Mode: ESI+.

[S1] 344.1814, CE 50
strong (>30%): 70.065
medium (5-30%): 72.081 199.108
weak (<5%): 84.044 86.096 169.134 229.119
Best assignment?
[M+H]+ of C15H25N3O6; a weak lead is Pro-Glu-Val, CC(C)C(NC(=O)C(CCC(=O)O)NC(=O)C1CCCN1)C(=O)O or something close to it. Confidence 0.59. tR 467 s.
Ranked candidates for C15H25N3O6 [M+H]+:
  Pro-Glu-Val, CC(C)C(NC(=O)C(CCC(=O)O)NC(=O)C1CCCN1)C(=O)O, p=59%
  something else, p=41%

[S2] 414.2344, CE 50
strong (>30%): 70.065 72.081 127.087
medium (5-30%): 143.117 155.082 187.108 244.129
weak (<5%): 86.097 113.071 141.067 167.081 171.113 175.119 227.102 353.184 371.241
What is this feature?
[M+H]+ of C18H31N5O6; a weak lead is CC(N)C(=O)NC(C(=O)NCC(=O)N1CCCC1C(=O)NC(C)C(=O)O)C(C)C or something close to it. Confidence 0.51. tR 467 s.
Ranked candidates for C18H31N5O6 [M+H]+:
  CC(N)C(=O)NC(C(=O)NCC(=O)N1CCCC1C(=O)NC(C)C(=O)O)C(C)C, p=39%
  CC(NC(=O)C1CCCN1C(=O)CNC(=O)C(C)NC(=O)C(N)C(C)C)C(=O)O (in silico), p=3%
  something else, p=58%

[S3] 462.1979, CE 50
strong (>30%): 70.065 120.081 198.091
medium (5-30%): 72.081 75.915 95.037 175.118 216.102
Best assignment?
Low-mass fragments fit 120.081 C8H10N+, 72.081 C4H10N+, 70.065 C4H8N+. Possible markers: 120.081 (phenylalanine immonium), 70.065 (proline immonium). No confident formula. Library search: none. tR 467 s.

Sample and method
Instrument: Thermo Orbitrap Exploris 240
Run type: pooled QC
Run details: material: Bacterial cells
Title: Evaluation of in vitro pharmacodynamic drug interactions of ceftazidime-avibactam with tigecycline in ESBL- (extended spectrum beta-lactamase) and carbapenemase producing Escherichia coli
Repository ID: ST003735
